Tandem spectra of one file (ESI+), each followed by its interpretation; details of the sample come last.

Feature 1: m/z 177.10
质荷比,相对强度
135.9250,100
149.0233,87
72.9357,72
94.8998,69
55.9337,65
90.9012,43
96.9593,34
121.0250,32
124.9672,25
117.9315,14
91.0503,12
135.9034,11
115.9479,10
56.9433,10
Reads as inorganic or metal-containing ion. This scan alone may not settle the call. Confidence 0.78. tR 1169 s.

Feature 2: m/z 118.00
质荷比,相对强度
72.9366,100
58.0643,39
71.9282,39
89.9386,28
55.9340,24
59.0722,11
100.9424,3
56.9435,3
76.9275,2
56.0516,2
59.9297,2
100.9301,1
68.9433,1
Reads as inorganic or metal-containing ion. Confidence 0.80. tR 1170 s.

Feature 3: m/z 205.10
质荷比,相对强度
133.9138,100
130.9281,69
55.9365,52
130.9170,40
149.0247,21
Reads as inorganic or metal-containing ion. This scan alone may not settle the call. Confidence 0.78. tR 1170 s.

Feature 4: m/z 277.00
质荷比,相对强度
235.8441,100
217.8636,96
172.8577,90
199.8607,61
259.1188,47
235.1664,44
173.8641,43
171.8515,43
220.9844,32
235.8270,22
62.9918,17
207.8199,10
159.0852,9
Reads as inorganic or metal-containing ion. This scan alone may not settle the call. Confidence 0.78. tR 1170 s.

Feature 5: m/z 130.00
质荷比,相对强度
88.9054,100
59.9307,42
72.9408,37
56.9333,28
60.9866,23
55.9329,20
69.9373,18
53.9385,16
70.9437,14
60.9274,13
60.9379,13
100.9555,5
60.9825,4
Reads as inorganic or metal-containing ion. Confidence 0.80. tR 1170 s.

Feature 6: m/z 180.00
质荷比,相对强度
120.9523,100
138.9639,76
Reads as inorganic or metal-containing ion. This scan alone may not settle the call. Confidence 0.78. tR 1170 s.

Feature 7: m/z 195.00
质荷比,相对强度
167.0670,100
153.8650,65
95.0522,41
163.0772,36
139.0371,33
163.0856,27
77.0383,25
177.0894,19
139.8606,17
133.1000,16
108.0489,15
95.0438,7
Reads as inorganic or metal-containing ion. This scan alone may not settle the call. Confidence 0.78. tR 1170 s.

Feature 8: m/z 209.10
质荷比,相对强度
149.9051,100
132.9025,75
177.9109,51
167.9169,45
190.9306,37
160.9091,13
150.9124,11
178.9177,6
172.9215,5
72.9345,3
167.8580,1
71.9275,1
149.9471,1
Reads as inorganic or metal-containing ion. Confidence 0.80. tR 1170 s.

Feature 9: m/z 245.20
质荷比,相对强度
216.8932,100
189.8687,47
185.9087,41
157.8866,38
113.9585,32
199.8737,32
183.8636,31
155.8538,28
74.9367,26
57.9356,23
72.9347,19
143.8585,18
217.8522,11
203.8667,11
Reads as inorganic or metal-containing ion. This scan alone may not settle the call. Confidence 0.78. tR 1170 s.

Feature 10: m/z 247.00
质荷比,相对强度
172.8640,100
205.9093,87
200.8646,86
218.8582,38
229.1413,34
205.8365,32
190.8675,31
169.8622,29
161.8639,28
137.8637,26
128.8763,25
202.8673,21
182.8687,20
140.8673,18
Reads as inorganic or metal-containing ion. This scan alone may not settle the call. Confidence 0.78. tR 1170 s.

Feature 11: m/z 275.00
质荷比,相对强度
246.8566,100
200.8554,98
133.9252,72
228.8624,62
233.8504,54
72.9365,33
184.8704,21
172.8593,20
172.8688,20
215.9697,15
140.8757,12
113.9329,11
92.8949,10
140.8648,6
Reads as inorganic or metal-containing ion. Confidence 0.80. tR 1170 s.

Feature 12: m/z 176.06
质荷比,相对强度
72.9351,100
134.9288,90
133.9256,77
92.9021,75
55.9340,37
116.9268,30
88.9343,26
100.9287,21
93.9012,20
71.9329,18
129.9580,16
Reads as inorganic or metal-containing ion. Confidence 0.80. tR 1171 s.

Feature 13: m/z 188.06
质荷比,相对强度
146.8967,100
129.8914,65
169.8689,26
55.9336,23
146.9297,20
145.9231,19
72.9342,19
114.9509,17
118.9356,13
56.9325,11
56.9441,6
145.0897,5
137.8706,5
Reads as inorganic or metal-containing ion. Confidence 0.80. tR 1171 s.

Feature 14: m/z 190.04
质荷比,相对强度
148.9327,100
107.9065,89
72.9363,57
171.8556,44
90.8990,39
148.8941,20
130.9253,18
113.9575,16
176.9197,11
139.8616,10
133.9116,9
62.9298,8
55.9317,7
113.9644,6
Reads as inorganic or metal-containing ion. Confidence 0.80. tR 1171 s.

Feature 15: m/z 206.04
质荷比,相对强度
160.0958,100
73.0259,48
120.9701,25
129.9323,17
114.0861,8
Reads as inorganic or metal-containing ion. This scan alone may not settle the call. Confidence 0.78. tR 1171 s.

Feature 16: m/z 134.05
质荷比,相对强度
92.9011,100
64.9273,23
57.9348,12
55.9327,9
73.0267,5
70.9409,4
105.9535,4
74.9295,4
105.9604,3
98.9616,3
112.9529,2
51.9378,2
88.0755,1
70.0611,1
Reads as inorganic or metal-containing ion. Confidence 0.80. tR 1171 s.

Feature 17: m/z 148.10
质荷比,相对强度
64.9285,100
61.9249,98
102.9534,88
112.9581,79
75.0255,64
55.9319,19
Reads as inorganic or metal-containing ion. This scan alone may not settle the call. Confidence 0.78. tR 1171 s.

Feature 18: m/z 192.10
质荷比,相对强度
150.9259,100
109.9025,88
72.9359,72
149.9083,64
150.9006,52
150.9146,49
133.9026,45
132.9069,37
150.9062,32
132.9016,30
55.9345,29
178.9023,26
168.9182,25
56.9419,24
Reads as inorganic or metal-containing ion. This scan alone may not settle the call. Confidence 0.78. tR 1172 s.

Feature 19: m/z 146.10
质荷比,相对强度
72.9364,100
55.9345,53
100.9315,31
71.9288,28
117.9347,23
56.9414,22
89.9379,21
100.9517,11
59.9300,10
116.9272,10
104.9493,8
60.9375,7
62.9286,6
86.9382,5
Reads as inorganic or metal-containing ion. Confidence 0.80. tR 1172 s.

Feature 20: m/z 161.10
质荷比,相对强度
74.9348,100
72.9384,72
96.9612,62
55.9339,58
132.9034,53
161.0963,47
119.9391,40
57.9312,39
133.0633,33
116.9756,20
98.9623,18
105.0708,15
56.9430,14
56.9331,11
Reads as inorganic or metal-containing ion. Confidence 0.80. tR 1172 s.

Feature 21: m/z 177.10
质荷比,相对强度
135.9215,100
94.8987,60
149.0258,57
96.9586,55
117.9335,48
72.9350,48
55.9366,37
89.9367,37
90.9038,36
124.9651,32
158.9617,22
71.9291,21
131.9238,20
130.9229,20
Reads as inorganic or metal-containing ion. This scan alone may not settle the call. Confidence 0.78. tR 1172 s.

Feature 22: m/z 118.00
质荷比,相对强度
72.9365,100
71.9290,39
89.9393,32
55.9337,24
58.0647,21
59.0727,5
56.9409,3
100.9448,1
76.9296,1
Reads as inorganic or metal-containing ion. Confidence 0.80. tR 1172 s.

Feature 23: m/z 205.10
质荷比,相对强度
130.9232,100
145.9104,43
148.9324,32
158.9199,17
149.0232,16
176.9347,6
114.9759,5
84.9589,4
Reads as inorganic or metal-containing ion. This scan alone may not settle the call. Confidence 0.78. tR 1172 s.

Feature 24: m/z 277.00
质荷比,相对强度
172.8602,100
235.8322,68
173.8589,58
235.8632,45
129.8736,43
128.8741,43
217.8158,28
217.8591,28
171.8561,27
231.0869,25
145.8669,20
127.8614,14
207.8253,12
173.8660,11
Reads as inorganic or metal-containing ion. Confidence 0.80. tR 1172 s.

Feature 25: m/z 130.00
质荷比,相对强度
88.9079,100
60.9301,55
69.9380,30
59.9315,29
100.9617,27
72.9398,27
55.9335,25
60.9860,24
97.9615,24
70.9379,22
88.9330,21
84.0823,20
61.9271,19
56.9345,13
Reads as inorganic or metal-containing ion. This scan alone may not settle the call. Confidence 0.78. tR 1172 s.

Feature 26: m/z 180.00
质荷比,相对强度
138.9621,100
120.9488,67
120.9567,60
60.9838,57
Reads as inorganic or metal-containing ion. Confidence 0.80. tR 1173 s.

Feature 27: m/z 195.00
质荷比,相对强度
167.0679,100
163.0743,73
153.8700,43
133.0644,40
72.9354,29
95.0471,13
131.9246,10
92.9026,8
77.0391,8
Reads as inorganic or metal-containing ion. This scan alone may not settle the call. Confidence 0.78. tR 1173 s.

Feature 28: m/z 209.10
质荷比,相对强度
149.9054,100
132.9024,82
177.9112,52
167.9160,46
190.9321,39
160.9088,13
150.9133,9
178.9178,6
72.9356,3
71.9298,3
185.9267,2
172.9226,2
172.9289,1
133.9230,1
Reads as inorganic or metal-containing ion. Confidence 0.80. tR 1173 s.

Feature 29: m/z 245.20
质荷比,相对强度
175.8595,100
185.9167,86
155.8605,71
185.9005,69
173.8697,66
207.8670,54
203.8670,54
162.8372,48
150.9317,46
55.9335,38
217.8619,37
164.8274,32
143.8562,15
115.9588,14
Reads as inorganic or metal-containing ion. This scan alone may not settle the call. Confidence 0.78. tR 1173 s.

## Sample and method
Organism or sample type: Mus musculus
MS platform: ABI Sciex 5600 TripleTOF
Material: serum
Treatment: none (chow diet)
Genotype: wild type
Sample: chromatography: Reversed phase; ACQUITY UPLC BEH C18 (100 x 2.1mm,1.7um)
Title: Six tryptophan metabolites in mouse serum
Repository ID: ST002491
